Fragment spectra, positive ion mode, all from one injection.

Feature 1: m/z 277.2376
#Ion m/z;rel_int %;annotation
85.102;21;C6H13+
89.060;100;
107.071;6;C4H11O3+
133.086;20;
137.060;6;
147.044;46;
151.097;32;C6H15O4+
165.055;59;
203.107;13;
221.117;33;
235.170;5;
259.169;5;
-> Tentatively 2-[2-(2-nonoxyethoxy)ethoxy]ethanol, CCCCCCCCCOCCOCCOCCO (C15H32O4, [M+H]+). Likely class: Organooxygen compounds. Estimated probability 0.61. Observed at 601 s.
Ranked candidates for C15H32O4 [M+H]+: 2-[2-(2-nonoxyethoxy)ethoxy]ethanol, CCCCCCCCCOCCOCCOCCO: 61%; other: 39%

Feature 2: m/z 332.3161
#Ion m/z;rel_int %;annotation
81.070;4;C6H9+
85.102;6;C6H13+
91.055;21;C7H7+
92.058;7;
95.086;4;C7H11+
97.065;3;C6H9O+
109.101;5;C8H13+
118.086;4;C5H12NO2+
122.081;41;C4H12NO3+
123.117;3;C9H15+
135.117;3;C10H15+
149.060;15;
240.268;3;
241.215;4;
284.295;7;
291.194;12;
313.084;3;
332.316;100;precursor
-> Ion formula probably C19H42NO3+. The call may need more than this one scan. Estimated probability 0.68. Observed at 604 s.

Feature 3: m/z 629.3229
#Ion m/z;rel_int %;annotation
107.050;8;C7H7O+
135.081;100;C9H11O+
161.096;3;
173.096;13;C12H13O+
234.113;53;C13H16NO3+
518.254;13;
-> C37H45N2O7+; most likely C37H41NO7 as [M+NH4]+. No structure assigned. Estimated probability 0.86. Observed at 606 s.
Ranked candidates for C37H41NO7 [M+NH4]+: CC(C)(c1ccc(O)cc1)c1ccc(OCC(O)COc2ccc(C(C)(C)c3ccc(OCC4CNC(=O)O4)cc3)cc2)cc1 (in silico): 19%; other: 81%

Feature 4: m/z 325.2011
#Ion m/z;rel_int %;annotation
95.086;4;C7H11+
97.065;3;
109.101;4;C8H13+
111.044;5;C6H7O2+
121.101;4;
123.081;4;C8H11O+
145.101;3;
146.105;3;
153.055;9;C8H9O3+
181.049;6;C9H9O4+
191.107;6;C12H15O2+
209.117;100;C12H17O3+
219.102;3;
237.112;100;C13H17O4+
269.139;24;C14H21O5+
293.175;10;C17H25O4+
325.200;8;precursor
-> C18H29O5+; most likely C18H28O5 as [M+H]+. No structure assigned. Estimated probability 0.82. Observed at 607 s.

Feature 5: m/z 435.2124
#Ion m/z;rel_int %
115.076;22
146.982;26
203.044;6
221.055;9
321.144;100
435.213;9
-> C18H37NaO8P+; most likely C18H37O8P as [M+Na]+. No structure assigned. Observed at 613 s.

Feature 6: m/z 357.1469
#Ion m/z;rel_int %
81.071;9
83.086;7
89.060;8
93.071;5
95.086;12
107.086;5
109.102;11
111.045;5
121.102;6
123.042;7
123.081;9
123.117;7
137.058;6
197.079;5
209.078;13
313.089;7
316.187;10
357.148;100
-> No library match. No formula scored well. Small ions: 123.117 C9H15+, 123.081 C8H11O+, 121.102 C9H13+, 111.045 C6H7O2+, 109.102 C8H13+, 107.086 C8H11+, 95.086 C7H11+, 93.071 C7H9+, 89.060 C4H9O2+, 83.086 C6H11+, 81.071 C6H9+. Often a marker: 89.060 (polyethylene glycol unit); isomers are possible. Observed at 613 s.

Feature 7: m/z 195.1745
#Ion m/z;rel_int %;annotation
89.060;8;
95.050;6;C6H7O+
112.967;4;
135.044;4;
136.048;9;
137.096;4;C9H13O+
138.066;36;
139.112;100;C9H15O+
167.071;8;
195.175;69;precursor
-> C13H23O+; most likely C13H22O as [M+H]+. No structure assigned. Estimated probability 0.87. Observed at 614 s.

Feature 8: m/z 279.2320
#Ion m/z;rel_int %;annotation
81.071;62;C6H9+
93.071;18;C7H9+
95.050;33;C6H7O+
95.086;75;C7H11+
107.086;22;C8H11+
109.102;50;C8H13+
121.102;30;C9H13+
123.117;27;C9H15+
137.096;34;C9H13O+
149.024;73;
149.133;23;C11H17+
167.086;55;
195.081;48;
219.057;23;
223.076;84;
251.070;55;
261.221;19;C18H29O+
279.232;100;precursor
-> The ion is C18H31O2+. Estimated probability 1.00. Observed at 616 s.

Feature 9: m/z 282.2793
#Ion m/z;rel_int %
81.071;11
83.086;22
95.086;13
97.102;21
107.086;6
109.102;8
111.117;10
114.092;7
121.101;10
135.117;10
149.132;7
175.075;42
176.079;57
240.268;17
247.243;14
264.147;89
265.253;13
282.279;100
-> The ion is C18H36NO+. Observed at 618 s.

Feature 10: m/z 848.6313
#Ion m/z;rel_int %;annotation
87.045;5;C4H7O2+
99.081;8;C6H11O+
101.097;7;C6H13O+
115.076;23;C6H11O2+
117.091;100;C6H13O2+
175.133;41;C9H19O3+
233.175;12;C12H25O4+
313.101;4;
-> [M+NH4]+ of C42H86O15, probably CC(O)COC(C)COC(C)COC(C)COC(C)COC(C)COC(C)COC(C)COC(C)COC(C)COC(C)COC(C)COC(C)COC(C)CO. Likely class: Organooxygen compounds. Estimated probability 0.78. Observed at 618 s.
Ranked candidates for C42H86O15 [M+NH4]+: CC(O)COC(C)COC(C)COC(C)COC(C)COC(C)COC(C)COC(C)COC(C)COC(C)COC(C)COC(C)COC(C)COC(C)CO: 78%; other: 22%

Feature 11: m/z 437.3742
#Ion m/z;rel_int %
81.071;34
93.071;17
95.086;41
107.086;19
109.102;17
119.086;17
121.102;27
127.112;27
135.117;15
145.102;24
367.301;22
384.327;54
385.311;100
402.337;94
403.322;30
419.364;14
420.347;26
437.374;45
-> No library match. Tentative formulas, best first: C26H49N2O3+ (score 0.96, explains 76%). If right, neutral C26H48N2O3, [M+H]+. Under C26H49N2O3+: fragment formulas: 419.364 C26H47N2O2+, 402.337 C26H44NO2+, 384.327 C26H42NO+, 145.102 C11H13+, 135.117 C10H15+, 127.112 C8H15O+, 121.102 C9H13+, 119.086 C9H11+, 109.102 C8H13+, 107.086 C8H11+, 95.086 C7H11+, 93.071 C7H9+, 81.071 C6H9+. Precursor loses H2O to 419.364. Observed at 620 s.

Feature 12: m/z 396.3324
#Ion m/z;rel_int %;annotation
83.086;3;
85.102;22;C6H13+
89.060;100;C4H9O2+
133.086;59;C6H13O3+
151.097;4;C6H15O4+
177.112;13;C8H17O4+
195.123;3;
229.216;7;
239.149;31;C10H23O6+
379.306;35;
-> Tentatively 2-[2-[2-[2-(2-decoxyethoxy)ethoxy]ethoxy]ethoxy]ethanol, CCCCCCCCCCOCCOCCOCCOCCOCCO or a related isomer (C20H42O6, [M+NH4]+). Likely class: Organooxygen compounds. Estimated probability 0.51. Observed at 621 s.
Ranked candidates for C20H42O6 [M+NH4]+: 2-[2-[2-[2-(2-decoxyethoxy)ethoxy]ethoxy]ethoxy]ethanol, CCCCCCCCCCOCCOCCOCCOCCOCCO: 51%; CCCCC(C)CCCCOCCOCCOCCOCCOCCO: 6%; CCCCCCC(C)CCOCCOCCOCCOCCOCCO: 5%; CC(C)CCCCCCCOCCOCCOCCOCCOCCO: 4%; CCCCCC(C)CCCOCCOCCOCCOCCOCCO: 4%; other: 30%

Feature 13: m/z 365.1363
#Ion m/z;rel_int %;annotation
81.070;7;C6H9+
89.108;7;
93.070;4;C7H9+
95.086;9;C7H11+
97.065;4;C6H9O+
99.081;3;C6H11O+
107.086;4;C8H11+
109.101;16;C8H13+
119.086;4;C9H11+
123.081;11;C8H11O+
123.117;7;C9H15+
137.097;4;C9H13O+
149.024;7;C8H5O3+
149.097;4;C10H13O+
169.086;5;C9H13O3+
205.160;4;
347.258;4;
365.136;100;precursor
-> Ion formula probably C20H22NaO5+. Estimated probability 0.77. Observed at 622 s.

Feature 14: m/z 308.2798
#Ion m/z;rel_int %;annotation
85.102;22;C6H13+
89.060;100;
107.071;6;C4H11O3+
133.086;27;
151.097;80;C6H15O4+
291.253;28;C16H35O4+
-> Tentatively 2-[2-(2-decoxyethoxy)ethoxy]ethanol, CCCCCCCCCCOCCOCCOCCO or a related isomer (C16H34O4, [M+NH4]+). Likely class: Organooxygen compounds. Estimated probability 0.56. Observed at 624 s.
Ranked candidates for C16H34O4 [M+NH4]+: 2-[2-(2-decoxyethoxy)ethoxy]ethanol, CCCCCCCCCCOCCOCCOCCO: 56%; 2-[2-[2-(8-methylnonoxy)ethoxy]ethoxy]ethanol, CC(C)CCCCCCCOCCOCCOCCO: 11%; other: 33%

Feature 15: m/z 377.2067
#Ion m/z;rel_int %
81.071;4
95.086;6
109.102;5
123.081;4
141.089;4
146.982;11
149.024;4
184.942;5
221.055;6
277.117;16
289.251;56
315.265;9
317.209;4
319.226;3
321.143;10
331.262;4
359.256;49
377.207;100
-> C16H35NaO6P+; most likely C16H35O6P as [M+Na]+. No structure assigned. Observed at 624 s.

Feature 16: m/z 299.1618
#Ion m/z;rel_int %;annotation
81.071;13;C6H9+
83.086;35;C6H11+
85.065;6;C5H9O+
95.050;4;C6H7O+
95.086;14;C7H11+
98.985;18;H4O4P+
99.045;4;C5H7O2+
101.097;52;C6H13O+
109.102;5;C8H13+
113.060;16;C6H9O2+
123.117;4;C9H15+
125.000;5;C2H6O4P+
127.076;4;C7H11O2+
143.010;18;C2H8O5P+
199.073;100;C6H16O5P+
230.248;6;
258.243;13;
299.163;36;precursor
-> Likely Bis(2-butoxyethyl) hydrogen phosphate, CCCCOCCOP(=O)(O)OCCOCCCC or a close isomer (C12H27O6P, [M+H]+). Likely class: Organic phosphoric acids and derivatives. Estimated probability 0.80. Observed at 625 s.
Ranked candidates for C12H27O6P [M+H]+: Bis(2-butoxyethyl) hydrogen phosphate, CCCCOCCOP(=O)(O)OCCOCCCC: 50%; other: 50%

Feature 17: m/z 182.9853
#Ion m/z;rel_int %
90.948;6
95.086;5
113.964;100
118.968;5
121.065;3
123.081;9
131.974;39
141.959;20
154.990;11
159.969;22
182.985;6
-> Likely inorganic or metal-containing ion. This scan alone may not settle the call. Estimated probability 0.78. Observed at 626 s.

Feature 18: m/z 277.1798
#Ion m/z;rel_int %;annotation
179.107;11;C11H15O2+
235.169;96;C15H23O2+
277.180;100;precursor
-> C17H25O3+; most likely C17H24O3 as [M+H]+. No structure assigned. Estimated probability 0.74. Observed at 626 s.
Ranked candidates for C17H24O3 [M+H]+: (3,6-ditert-butyl-2-formylphenyl) acetate, CC(=O)Oc1c(C(C)(C)C)ccc(C(C)(C)C)c1C=O: 9%; (2,6-ditert-butyl-4-formylphenyl) acetate, CC(=O)Oc1c(C(C)(C)C)cc(C=O)cc1C(C)(C)C: 4%; CC(=O)OC=C1C=C(C(C)(C)C)C(=O)C(C(C)(C)C)=C1: 3%; other: 84%

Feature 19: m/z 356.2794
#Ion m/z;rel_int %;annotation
89.060;24;
93.070;6;C7H9+
121.065;52;C8H9O+
133.086;14;
139.075;6;C8H11O2+
147.080;4;C10H11O+
165.091;41;C10H13O2+
209.117;4;
227.128;100;C12H19O4+
320.256;35;
-> Tentatively CC(C)(C)CC(C)(C)c1ccc(OCCOCCOCCO)cc1 (C20H34O4, [M+NH4]+). Estimated probability 0.62. Observed at 627 s.
Ranked candidates for C20H34O4 [M+NH4]+: CC(C)(C)CC(C)(C)c1ccc(OCCOCCOCCO)cc1: 62%; CCCCCC(C)(C)c1ccc(OCCOCCOCCO)cc1: 6%; other: 32%

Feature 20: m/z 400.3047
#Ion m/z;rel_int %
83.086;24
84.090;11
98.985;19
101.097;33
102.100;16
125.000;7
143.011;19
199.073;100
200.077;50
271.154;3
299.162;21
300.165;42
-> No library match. No formula scored well. Small ions: 101.097 C6H13O+, 83.086 C6H11+. Observed at 627 s.

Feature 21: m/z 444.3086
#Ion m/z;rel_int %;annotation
83.086;19;C6H11+
89.060;4;
98.985;9;H4O4P+
101.097;30;C6H13O+
125.000;4;
143.010;10;C2H8O5P+
199.073;100;C6H16O5P+
225.089;3;
299.162;89;C12H28O6P+
311.294;4;
399.251;58;C18H40O7P+
-> C20H47NO7P+; most likely C20H43O7P as [M+NH4]+. No structure assigned. Estimated probability 0.84. Observed at 628 s.
Ranked candidates for C20H43O7P [M+NH4]+: CCCCCCOCCOP(=O)(OCCOCCCC)OCCOCCCC (in silico): 10%; other: 90%

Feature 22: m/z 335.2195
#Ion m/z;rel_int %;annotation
81.070;3;C6H9+
83.086;1;C6H11+
95.086;4;C7H11+
107.086;1;C8H11+
109.102;4;C8H13+
119.085;2;C9H11+
121.102;2;C9H13+
123.081;3;C8H11O+
123.117;2;C9H15+
149.023;12;
245.064;2;
246.231;2;
264.241;2;
275.074;2;
281.267;2;
305.085;2;
317.247;2;
335.220;100;precursor
-> Ion formula probably C18H32NaO4+. Estimated probability 0.61. Observed at 630 s.

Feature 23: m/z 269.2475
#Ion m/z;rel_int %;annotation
81.071;20;C6H9+
83.086;27;C6H11+
95.086;38;C7H11+
97.102;21;C7H13+
107.086;21;C8H11+
109.102;100;C8H13+
111.117;24;C8H15+
121.102;21;C9H13+
123.117;74;C9H15+
127.112;26;C8H15O+
135.117;21;C10H15+
137.133;42;C10H17+
149.133;29;
163.148;20;
177.164;15;
191.180;26;C14H23+
233.227;24;C17H29+
269.247;20;precursor
-> C17H33O2+; most likely C17H32O2 as [M+H]+. No structure assigned. Estimated probability 0.83. Observed at 632 s.

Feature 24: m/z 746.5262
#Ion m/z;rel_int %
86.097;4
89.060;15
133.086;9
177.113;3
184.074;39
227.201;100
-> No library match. No formula scored well. Small ions: 133.086 C6H13O3+, 89.060 C4H9O2+. Often a marker: 89.060 (polyethylene glycol unit); isomers are possible. Observed at 633 s.

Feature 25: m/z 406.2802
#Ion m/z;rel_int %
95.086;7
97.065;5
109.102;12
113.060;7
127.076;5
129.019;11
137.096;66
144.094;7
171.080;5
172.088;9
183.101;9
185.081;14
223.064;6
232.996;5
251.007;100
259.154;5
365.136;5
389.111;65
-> C20H40NO7+; most likely C20H36O7 as [M+NH4]+. No structure assigned. Some main peaks are unassigned, so the spectrum may be mixed. Observed at 633 s.

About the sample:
Instrument: Q Exactive
Study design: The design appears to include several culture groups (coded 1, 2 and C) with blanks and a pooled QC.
Run type: blank
Data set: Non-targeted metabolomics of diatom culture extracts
